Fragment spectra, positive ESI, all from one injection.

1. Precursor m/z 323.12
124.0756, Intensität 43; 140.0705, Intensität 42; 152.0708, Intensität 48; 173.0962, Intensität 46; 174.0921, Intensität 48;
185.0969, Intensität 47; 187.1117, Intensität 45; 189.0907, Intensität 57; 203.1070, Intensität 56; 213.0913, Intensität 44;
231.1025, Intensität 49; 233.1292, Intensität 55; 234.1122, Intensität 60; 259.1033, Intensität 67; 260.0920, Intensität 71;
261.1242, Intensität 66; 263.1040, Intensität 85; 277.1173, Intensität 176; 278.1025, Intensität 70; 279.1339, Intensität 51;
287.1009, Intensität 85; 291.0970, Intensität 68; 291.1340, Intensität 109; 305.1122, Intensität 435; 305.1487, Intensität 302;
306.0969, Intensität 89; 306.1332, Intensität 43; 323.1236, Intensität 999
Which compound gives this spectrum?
Low-mass fragments fit 152.0708 C8H10NO2+, 124.0756 C7H10NO+. No confident formula. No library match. Observed at 155 s.

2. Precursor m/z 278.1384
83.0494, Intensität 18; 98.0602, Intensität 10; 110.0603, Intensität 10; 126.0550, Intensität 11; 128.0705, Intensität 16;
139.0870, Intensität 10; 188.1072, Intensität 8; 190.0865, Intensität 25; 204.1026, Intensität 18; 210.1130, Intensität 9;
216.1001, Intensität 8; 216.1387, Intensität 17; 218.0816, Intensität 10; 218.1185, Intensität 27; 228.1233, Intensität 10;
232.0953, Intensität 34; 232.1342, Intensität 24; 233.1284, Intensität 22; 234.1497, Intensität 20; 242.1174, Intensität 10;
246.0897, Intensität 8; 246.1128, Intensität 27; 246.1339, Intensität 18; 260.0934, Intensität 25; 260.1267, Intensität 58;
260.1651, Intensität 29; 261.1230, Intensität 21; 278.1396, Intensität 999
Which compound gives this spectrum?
Low-mass fragments fit 139.0870 C7H11N2O+, 126.0550 C6H8NO2+, 110.0603 C6H8NO+, 98.0602 C5H8NO+, 83.0494 C5H7O+. No confident formula. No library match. Observed at 155 s.

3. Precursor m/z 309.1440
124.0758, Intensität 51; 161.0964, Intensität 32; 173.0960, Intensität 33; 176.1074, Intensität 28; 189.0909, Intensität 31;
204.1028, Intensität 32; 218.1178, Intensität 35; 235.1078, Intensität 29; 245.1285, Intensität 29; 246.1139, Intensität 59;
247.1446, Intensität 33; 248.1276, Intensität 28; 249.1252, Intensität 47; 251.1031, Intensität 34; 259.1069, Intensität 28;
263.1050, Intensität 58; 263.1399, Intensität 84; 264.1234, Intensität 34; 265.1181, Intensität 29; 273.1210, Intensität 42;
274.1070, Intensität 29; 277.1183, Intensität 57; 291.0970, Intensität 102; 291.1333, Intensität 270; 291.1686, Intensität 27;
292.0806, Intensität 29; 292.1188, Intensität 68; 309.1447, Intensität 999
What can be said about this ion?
Low-mass fragments fit 124.0758 C7H10NO+. No confident formula. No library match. Observed at 156 s.

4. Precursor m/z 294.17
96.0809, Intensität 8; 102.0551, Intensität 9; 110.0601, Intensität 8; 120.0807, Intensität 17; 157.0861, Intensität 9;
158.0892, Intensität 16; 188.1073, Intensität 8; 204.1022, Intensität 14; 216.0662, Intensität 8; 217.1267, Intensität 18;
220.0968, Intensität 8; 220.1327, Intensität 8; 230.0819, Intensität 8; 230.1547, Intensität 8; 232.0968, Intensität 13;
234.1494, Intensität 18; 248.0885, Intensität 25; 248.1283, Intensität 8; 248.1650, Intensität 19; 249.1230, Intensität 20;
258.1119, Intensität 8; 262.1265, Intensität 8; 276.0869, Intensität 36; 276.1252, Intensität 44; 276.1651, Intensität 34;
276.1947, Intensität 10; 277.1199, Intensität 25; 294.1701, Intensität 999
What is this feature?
Low-mass fragments fit 120.0807 C8H10N+, 110.0601 C6H8NO+, 102.0551 C4H8NO2+, 96.0809 C6H10N+. Commonly read as 120.0807 (phenylalanine immonium), though other structures fit. No confident formula. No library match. Observed at 157 s.

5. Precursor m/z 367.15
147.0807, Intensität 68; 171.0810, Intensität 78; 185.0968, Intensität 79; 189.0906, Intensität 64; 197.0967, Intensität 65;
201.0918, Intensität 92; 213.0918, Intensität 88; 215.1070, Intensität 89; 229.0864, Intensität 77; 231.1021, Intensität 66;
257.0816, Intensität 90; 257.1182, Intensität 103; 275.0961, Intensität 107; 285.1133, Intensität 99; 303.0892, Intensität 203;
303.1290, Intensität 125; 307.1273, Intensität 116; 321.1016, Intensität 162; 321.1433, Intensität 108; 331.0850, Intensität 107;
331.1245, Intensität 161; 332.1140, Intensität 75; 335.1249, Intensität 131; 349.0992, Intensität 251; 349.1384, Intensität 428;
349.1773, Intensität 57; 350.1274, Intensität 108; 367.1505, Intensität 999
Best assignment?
No confident formula. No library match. Observed at 157 s.

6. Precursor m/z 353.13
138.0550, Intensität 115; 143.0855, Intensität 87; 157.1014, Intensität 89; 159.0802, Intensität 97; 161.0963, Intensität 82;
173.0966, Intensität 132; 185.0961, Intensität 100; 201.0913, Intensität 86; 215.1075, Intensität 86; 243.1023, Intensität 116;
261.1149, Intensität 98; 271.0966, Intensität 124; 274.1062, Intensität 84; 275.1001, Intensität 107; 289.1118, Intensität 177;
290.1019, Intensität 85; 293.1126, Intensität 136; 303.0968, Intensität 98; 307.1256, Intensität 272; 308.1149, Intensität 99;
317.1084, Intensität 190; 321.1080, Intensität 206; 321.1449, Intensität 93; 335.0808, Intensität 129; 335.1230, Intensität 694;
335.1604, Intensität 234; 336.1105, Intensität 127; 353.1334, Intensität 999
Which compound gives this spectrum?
Likely metal adduct ion. (p = 0.63). Observed at 157 s.

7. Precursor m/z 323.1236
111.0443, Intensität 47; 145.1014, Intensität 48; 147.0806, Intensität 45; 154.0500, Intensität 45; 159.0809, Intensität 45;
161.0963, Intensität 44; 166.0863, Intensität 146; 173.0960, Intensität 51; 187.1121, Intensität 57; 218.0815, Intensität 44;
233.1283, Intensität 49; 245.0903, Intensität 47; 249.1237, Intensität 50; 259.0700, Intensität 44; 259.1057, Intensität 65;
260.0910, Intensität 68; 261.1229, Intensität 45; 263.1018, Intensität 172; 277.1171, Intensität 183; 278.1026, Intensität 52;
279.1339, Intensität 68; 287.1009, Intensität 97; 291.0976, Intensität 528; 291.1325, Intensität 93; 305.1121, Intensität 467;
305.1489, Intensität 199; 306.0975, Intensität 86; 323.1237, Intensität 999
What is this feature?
Low-mass fragments fit 154.0500 C7H8NO3+, 145.1014 C11H13+, 111.0443 C6H7O2+. No confident formula. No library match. Observed at 160 s.

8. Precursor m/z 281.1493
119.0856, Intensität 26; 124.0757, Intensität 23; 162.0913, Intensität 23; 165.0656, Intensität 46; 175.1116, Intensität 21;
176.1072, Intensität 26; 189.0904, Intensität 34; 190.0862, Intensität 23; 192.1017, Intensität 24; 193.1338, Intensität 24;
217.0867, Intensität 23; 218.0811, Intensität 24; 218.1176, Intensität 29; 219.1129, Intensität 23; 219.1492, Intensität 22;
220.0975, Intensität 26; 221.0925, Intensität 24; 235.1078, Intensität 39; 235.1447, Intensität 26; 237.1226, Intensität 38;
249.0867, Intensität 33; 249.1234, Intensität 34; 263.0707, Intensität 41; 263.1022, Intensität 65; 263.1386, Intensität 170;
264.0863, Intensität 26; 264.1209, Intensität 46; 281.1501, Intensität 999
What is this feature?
Low-mass fragments fit 124.0757 C7H10NO+, 119.0856 C9H11+. No confident formula. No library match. Observed at 161 s.

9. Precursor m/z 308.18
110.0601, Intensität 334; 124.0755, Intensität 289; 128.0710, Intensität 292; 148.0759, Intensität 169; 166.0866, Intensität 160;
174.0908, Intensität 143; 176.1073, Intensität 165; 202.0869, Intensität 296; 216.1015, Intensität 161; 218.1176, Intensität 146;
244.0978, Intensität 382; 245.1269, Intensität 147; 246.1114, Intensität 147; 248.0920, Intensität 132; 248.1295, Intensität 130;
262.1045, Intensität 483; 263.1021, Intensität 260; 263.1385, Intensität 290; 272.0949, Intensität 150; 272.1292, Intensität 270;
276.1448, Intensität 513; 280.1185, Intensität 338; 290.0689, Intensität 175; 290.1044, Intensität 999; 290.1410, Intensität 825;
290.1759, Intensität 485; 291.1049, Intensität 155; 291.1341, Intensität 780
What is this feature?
Low-mass fragments fit 128.0710 C6H10NO2+, 110.0601 C6H8NO+. No confident formula. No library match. Observed at 161 s.

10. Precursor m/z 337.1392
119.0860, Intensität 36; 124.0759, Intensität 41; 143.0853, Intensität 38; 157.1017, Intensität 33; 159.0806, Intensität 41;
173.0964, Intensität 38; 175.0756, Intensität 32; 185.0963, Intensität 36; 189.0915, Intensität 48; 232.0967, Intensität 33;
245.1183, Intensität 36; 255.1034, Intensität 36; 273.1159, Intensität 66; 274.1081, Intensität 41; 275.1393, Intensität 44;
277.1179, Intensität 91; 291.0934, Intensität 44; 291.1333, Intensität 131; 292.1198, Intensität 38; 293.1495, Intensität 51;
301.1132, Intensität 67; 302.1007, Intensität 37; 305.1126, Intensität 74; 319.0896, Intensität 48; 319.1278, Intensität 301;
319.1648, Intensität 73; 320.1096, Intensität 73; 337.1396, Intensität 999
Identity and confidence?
Low-mass fragments fit 143.0853 C11H11+, 124.0759 C7H10NO+, 119.0860 C9H11+. No confident formula. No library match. Observed at 162 s.

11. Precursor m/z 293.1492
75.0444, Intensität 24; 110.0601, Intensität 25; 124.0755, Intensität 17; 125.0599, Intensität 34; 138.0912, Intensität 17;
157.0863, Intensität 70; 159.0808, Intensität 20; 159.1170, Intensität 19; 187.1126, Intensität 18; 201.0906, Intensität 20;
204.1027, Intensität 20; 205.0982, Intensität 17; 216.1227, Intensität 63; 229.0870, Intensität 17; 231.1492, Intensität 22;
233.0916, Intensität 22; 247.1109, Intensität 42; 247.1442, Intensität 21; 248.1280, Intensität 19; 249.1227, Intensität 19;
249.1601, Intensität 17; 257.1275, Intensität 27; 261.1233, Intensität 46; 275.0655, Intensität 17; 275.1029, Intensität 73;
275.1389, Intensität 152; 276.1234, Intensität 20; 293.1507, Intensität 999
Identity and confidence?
Low-mass fragments fit 159.1170 C12H15+, 138.0912 C8H12NO+, 125.0599 C7H9O2+, 110.0601 C6H8NO+, 75.0444 C3H7O2+. No confident formula. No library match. Observed at 162 s.

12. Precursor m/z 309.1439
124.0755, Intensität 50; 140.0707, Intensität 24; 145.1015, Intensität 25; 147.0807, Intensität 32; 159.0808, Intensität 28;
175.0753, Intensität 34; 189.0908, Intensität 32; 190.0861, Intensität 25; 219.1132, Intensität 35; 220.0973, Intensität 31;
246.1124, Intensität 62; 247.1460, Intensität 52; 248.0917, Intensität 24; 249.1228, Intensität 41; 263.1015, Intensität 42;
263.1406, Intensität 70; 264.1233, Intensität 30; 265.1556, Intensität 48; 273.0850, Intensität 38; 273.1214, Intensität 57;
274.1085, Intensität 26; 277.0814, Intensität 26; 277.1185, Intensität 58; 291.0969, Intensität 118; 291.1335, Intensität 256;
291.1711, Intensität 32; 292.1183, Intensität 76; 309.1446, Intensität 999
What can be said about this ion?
Low-mass fragments fit 145.1015 C11H13+, 140.0707 C7H10NO2+. No confident formula. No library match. Observed at 163 s.

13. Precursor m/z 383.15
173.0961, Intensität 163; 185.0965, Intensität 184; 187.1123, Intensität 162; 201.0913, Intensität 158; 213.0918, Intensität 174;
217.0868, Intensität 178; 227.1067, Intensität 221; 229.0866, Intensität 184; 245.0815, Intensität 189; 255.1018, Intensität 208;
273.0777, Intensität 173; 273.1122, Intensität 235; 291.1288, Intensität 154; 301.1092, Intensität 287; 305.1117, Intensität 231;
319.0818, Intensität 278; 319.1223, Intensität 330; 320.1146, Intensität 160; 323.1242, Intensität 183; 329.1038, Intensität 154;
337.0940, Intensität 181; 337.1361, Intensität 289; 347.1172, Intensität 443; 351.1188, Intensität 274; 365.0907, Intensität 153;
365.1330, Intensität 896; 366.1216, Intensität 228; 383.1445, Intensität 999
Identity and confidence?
Probably not a sample metabolite as such: calcium adduct ion, CaC13H30N3O5Cl+. (p = 0.68). Observed at 163 s.

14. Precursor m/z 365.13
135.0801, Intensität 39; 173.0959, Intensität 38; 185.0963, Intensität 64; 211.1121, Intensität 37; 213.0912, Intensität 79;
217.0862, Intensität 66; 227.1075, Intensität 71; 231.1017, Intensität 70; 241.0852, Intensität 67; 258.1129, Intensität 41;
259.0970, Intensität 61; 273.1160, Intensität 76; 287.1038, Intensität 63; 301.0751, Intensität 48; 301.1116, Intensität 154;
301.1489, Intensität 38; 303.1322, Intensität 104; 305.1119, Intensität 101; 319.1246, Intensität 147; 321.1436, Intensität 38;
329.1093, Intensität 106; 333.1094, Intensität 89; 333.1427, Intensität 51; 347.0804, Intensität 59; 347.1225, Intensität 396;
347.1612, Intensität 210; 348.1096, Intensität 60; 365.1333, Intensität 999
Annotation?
Likely metal adduct ion. (p = 0.64). Observed at 163 s.

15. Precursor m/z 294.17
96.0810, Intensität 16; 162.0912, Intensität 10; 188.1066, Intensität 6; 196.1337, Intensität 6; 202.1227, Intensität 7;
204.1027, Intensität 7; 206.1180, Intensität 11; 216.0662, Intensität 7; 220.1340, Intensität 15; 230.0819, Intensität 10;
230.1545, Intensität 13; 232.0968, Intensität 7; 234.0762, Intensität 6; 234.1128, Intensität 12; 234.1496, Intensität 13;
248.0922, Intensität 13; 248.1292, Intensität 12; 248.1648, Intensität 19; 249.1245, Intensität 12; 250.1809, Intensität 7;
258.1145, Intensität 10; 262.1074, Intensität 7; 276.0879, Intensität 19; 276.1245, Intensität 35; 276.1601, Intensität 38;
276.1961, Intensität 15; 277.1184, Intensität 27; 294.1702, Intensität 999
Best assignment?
Low-mass fragments fit 96.0810 C6H10N+. No confident formula. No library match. Observed at 164 s.

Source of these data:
Source given for the study: environmental samples
Acquired on: Q Exactive
This injection: material: seawater dissolved organic matter; latitude and longitude as deposited: 34.85 N, 121.40 W; extract: PPL solid-phase extraction, methanol elution; method: C18 reverse phase, positive ESI, Q Exactive
Title: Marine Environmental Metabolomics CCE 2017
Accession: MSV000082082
